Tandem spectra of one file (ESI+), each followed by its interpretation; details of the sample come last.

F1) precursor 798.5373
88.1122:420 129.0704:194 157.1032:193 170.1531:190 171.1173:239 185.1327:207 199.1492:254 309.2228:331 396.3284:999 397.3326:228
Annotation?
By mass alone: 171.1173 C13H15+, 129.0704 C10H9+, 88.1122 C5H14N+. Retention time: 694 s.

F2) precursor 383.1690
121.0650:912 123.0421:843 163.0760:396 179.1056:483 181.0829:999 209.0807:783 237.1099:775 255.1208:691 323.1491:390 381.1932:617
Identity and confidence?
Tentative composition C17H28NaO8+. Retention time: 697 s.
Fragment ions: 323.1491: C17H23O6+ (H5NaO2 lost); 255.1208: C11H20NaO5+; 237.1099: C11H18NaO4+; 209.0807: C11H13O4+; 179.1056: C9H16NaO2+; 163.0760: C10H11O2+; 121.0650: C8H9O+

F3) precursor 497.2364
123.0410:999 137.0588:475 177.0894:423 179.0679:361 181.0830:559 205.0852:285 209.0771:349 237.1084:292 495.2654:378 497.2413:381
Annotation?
Tentative composition C23H38NaO10+. Retention time: 699 s.

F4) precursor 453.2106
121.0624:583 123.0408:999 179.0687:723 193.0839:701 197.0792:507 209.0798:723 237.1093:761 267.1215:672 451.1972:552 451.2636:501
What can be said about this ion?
Tentative composition C21H34NaO9+. Retention time: 699 s.

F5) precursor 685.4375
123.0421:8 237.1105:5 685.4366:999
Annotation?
Ion formula C42H63NaO4P+; adduct and structure open. This ion alone may not settle the call. Retention time: 700 s.

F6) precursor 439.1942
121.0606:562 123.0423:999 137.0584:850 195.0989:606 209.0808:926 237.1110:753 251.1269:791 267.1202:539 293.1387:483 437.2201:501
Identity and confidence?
Not annotated. Retention time: 704 s.

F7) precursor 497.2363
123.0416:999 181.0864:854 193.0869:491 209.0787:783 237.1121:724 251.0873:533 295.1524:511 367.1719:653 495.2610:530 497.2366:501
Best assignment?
C23H38NaO10+; most likely C23H38O10 as [M+Na]+. No structure assigned. A better scan would help confirm this. Retention time: 710 s.
Fragment ions: 497.2366: precursor; 295.1524: C14H24NaO5+; 251.0873: C20H11+; 237.1121: C13H17O4+; 209.0787: C9H14NaO4+; 193.0869: C11H13O3+; 181.0864: C10H13O3+

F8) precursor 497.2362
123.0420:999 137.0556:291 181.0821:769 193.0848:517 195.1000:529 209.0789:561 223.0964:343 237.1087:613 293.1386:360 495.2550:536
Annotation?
C23H38NaO10+; most likely C23H38O10 as [M+Na]+. No structure assigned. A better scan would help confirm this. Retention time: 712 s.
Fragment ions: 293.1386: C16H21O5+; 223.0964: C12H15O4+; 209.0789: C9H14NaO4+; 195.1000: C9H16NaO3+; 193.0848: C9H14NaO3+

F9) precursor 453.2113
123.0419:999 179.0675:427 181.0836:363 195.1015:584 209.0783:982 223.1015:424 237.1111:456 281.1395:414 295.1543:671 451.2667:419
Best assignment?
Tentative composition C21H34NaO9+. A better scan would help confirm this. Retention time: 712 s.
Fragment ions: 295.1543: C16H23O5+; 281.1395: C15H21O5+; 237.1111: C11H18NaO4+; 209.0783: C9H14NaO4+; 195.1015: C11H15O3+; 181.0836: C8H14NaO3+; 179.0675: C8H12NaO3+

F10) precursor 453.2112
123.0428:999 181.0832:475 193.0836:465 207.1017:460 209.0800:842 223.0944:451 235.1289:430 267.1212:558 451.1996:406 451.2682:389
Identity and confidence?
Tentative composition C21H34NaO9+. A better scan would help confirm this. Retention time: 716 s.
Fragment ions: 267.1212: C12H20NaO5+; 223.0944: C10H16NaO4+; 209.0800: C9H14NaO4+; 207.1017: C12H15O3+; 193.0836: C9H14NaO3+; 181.0832: C8H14NaO3+

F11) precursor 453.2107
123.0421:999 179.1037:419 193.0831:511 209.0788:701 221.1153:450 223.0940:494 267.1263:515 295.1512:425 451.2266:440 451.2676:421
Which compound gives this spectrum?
C21H34NaO9+; most likely C21H34O9 as [M+Na]+. No structure assigned. Retention time: 718 s.

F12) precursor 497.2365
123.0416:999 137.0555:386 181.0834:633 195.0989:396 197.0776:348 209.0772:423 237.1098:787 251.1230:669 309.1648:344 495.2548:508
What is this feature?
Tentative composition C23H38NaO10+. Retention time: 725 s.

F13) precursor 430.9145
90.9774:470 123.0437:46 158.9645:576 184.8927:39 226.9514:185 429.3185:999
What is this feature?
Likely inorganic or metal-containing ion. Retention time: 739 s.

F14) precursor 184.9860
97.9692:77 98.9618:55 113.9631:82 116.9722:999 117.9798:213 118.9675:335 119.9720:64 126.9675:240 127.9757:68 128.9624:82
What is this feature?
Likely inorganic or metal-containing ion. Retention time: 746 s.

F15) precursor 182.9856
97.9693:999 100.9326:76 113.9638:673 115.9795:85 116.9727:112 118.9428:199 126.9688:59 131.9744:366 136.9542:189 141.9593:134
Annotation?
Likely inorganic or metal-containing ion. Retention time: 756 s.

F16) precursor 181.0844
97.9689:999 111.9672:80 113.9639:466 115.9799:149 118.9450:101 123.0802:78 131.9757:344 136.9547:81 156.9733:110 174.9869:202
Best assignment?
Likely inorganic or metal-containing ion. Retention time: 768 s.

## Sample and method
MS platform: maXis
Study design: Crude synthetic mixtures of N-acyl amides, made with fatty acids of different chain lengths and unsaturation, were analysed by LC-MS/MS. The spectra serve as reference standards for reverse metabolomics searches of public datasets. There is no biological comparison.
Sample: run type: standard; material: synthetic N-acyl amide mixture from C22:5 fatty acid; method: LC-MS/MS positive mode, maXis Q-ToF
Title: Synthetic mixtures of acyl amides
Keywords: acyl amides, lipid
Accession: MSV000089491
